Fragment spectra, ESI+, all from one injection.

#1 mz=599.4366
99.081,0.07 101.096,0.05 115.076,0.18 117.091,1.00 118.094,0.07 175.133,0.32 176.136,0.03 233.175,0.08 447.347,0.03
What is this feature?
[M+H]+ of C30H62O11; best candidate, uncertain: PPG (10), CC(O)COC(C)COC(C)COC(C)COC(C)COC(C)COC(C)COC(C)COC(C)COC(C)CO. Class: Organooxygen compounds. Confidence 0.51. Elutes at 4.5 min.
Assigned peaks: 99.081: C6H11O+ | 101.096: C6H13O+ | 115.076: C6H11O2+ | 117.091: C6H13O2+ | 175.133: C9H19O3+ | 233.175: C12H25O4+
Chance of each structure for C30H62O11 [M+H]+: 51% PPG (10), CC(O)COC(C)COC(C)COC(C)COC(C)COC(C)COC(C)COC(C)COC(C)COC(C)CO | 9% CC(O)COC(C)COC(C)COC(C)COC(C)COCC(C)OCC(C)OCC(C)OCC(C)OCC(C)O | 40% other

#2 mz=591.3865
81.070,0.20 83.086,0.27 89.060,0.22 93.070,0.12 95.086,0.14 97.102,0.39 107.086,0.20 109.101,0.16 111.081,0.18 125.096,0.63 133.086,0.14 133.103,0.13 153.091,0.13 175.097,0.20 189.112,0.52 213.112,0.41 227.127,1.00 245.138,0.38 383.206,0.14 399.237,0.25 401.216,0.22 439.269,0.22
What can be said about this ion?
Best ion formula, uncertain: C34H55O8+. Confidence 0.59. Elutes at 4.5 min.
Assigned peaks: 81.070: C6H9+ | 83.086: C6H11+ | 93.070: C7H9+ | 95.086: C7H11+ | 97.102: C7H13+ | 107.086: C8H11+ | 109.101: C8H13+ | 111.081: C7H11O+ | 125.096: C8H13O+ | 153.091: C9H13O2+ | 175.097: C8H15O4+ | 189.112: C9H17O4+ | 213.112: C11H17O4+ | 227.127: C12H19O4+ | 245.138: C12H21O5+ | 383.206: C20H31O7+ | 399.237: C21H35O7+ | 401.216: C20H33O8+ | 439.269: C24H39O7+

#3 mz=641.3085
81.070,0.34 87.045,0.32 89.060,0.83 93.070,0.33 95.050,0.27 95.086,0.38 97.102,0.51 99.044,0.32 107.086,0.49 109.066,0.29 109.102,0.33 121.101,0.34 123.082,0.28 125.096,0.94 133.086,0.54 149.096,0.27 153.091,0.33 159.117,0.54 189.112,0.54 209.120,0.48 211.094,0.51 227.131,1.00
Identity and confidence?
By mass alone: 159.117 C12H15+, 125.096 C8H13O+, 121.101 C9H13+, 109.102 C8H13+, 107.086 C8H11+, 99.044 C5H7O2+, 97.102 C7H13+, 95.086 C7H11+, 95.050 C6H7O+, 93.070 C7H9+, 89.060 C4H9O2+, 87.045 C4H7O2+, 81.070 C6H9+. Often a marker: 89.060 (polyethylene glycol unit); isomers are possible. Elutes at 4.5 min.

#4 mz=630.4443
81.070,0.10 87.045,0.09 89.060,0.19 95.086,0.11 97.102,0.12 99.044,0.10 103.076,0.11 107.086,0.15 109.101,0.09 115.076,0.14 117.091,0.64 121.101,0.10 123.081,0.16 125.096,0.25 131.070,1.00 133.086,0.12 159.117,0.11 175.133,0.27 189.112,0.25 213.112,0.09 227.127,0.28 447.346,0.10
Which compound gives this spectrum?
By mass alone: 159.117 C12H15+, 131.070 C6H11O3+, 125.096 C8H13O+, 123.081 C8H11O+, 121.101 C9H13+, 117.091 C6H13O2+, 115.076 C6H11O2+, 109.101 C8H13+, 107.086 C8H11+, 103.076 C5H11O2+, 99.044 C5H7O2+, 97.102 C7H13+, 95.086 C7H11+, 89.060 C4H9O2+, 87.045 C4H7O2+, 81.070 C6H9+. Often a marker: 89.060 (polyethylene glycol unit); isomers are possible. Elutes at 4.5 min.

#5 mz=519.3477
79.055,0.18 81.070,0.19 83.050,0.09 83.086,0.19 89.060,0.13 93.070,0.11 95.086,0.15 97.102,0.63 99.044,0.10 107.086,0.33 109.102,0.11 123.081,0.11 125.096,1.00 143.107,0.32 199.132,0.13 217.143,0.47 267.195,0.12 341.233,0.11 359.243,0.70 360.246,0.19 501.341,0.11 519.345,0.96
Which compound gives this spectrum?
By mass alone: 125.096 C8H13O+, 123.081 C8H11O+, 109.102 C8H13+, 107.086 C8H11+, 99.044 C5H7O2+, 97.102 C7H13+, 95.086 C7H11+, 93.070 C7H9+, 89.060 C4H9O2+, 83.086 C6H11+, 83.050 C5H7O+, 81.070 C6H9+, 79.055 C6H7+. Elutes at 4.6 min.

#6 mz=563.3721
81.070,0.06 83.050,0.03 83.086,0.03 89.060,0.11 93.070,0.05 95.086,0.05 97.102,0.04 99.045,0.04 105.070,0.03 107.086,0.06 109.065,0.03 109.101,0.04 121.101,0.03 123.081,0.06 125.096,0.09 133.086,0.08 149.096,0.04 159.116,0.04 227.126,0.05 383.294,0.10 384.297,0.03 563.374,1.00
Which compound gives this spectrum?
By mass alone: 159.116 C12H15+, 125.096 C8H13O+, 123.081 C8H11O+, 121.101 C9H13+, 109.101 C8H13+, 109.065 C7H9O+, 107.086 C8H11+, 105.070 C8H9+, 99.045 C5H7O2+, 97.102 C7H13+, 95.086 C7H11+, 93.070 C7H9+, 89.060 C4H9O2+, 83.086 C6H11+, 83.050 C5H7O+, 81.070 C6H9+. Often a marker: 89.060 (polyethylene glycol unit); isomers are possible. Elutes at 4.6 min.

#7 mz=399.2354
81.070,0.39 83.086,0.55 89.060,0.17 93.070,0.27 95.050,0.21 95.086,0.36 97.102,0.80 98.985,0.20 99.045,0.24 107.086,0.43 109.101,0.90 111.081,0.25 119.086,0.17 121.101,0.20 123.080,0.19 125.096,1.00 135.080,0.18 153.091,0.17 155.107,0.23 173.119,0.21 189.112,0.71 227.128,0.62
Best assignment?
By mass alone: 135.080 C9H11O+, 125.096 C8H13O+, 123.080 C8H11O+, 121.101 C9H13+, 119.086 C9H11+, 111.081 C7H11O+, 109.101 C8H13+, 107.086 C8H11+, 99.045 C5H7O2+, 97.102 C7H13+, 95.086 C7H11+, 95.050 C6H7O+, 93.070 C7H9+, 89.060 C4H9O2+, 83.086 C6H11+, 81.070 C6H9+. Often a marker: 89.060 (polyethylene glycol unit); isomers are possible. Tentative formulas, best first: C21H35O7+ (score 0.19, explains 93%); C19H36NaO7+ (score 0.11, explains 96%). Elutes at 4.6 min.

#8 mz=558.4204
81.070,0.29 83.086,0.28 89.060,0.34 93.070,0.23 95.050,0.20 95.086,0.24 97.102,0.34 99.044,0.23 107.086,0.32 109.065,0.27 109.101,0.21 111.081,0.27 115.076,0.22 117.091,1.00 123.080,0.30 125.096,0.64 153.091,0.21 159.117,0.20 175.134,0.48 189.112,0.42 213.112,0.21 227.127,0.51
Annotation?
[M+NH4]+ of C27H56O10, probably PPG (9), CC(O)COC(C)COC(C)COC(C)COC(C)COC(C)COC(C)COC(C)COC(C)CO. Confidence 0.77. Elutes at 4.6 min.
Assigned peaks: 81.070: C6H9+ | 83.086: C6H11+ | 89.060: C4H9O2+ (*COC(C)CO) | 93.070: C7H9+ | 95.050: C6H7O+ | 95.086: C7H11+ | 97.102: C7H13+ | 99.044: C5H7O2+ | 107.086: C8H11+ | 109.065: C7H9O+ | 109.101: C8H13+ | 111.081: C7H11O+ | 115.076: C6H11O2+ | 117.091: C6H13O2+ | 123.080: C8H11O+ | 125.096: C8H13O+ | 153.091: C9H13O2+ | 159.117: C12H15+ | 175.134: C9H19O3+ | 189.112: C9H17O4+ | 213.112: C11H17O4+ | 227.127: C12H19O4+
Chance of each structure for C27H56O10 [M+NH4]+: 77% PPG (9), CC(O)COC(C)COC(C)COC(C)COC(C)COC(C)COC(C)COC(C)COC(C)CO | 23% other

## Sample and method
Source given for the study: drinking fountain
Mass spectrometer: Q Exactive
Preparation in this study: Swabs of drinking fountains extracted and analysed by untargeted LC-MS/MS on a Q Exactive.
Setting: public drinking fountain
Material: drinking fountain swab
Dataset: Wide MS Course Human Habitat Group 5
Keywords: Metabolomics, Meta-metabolimcs
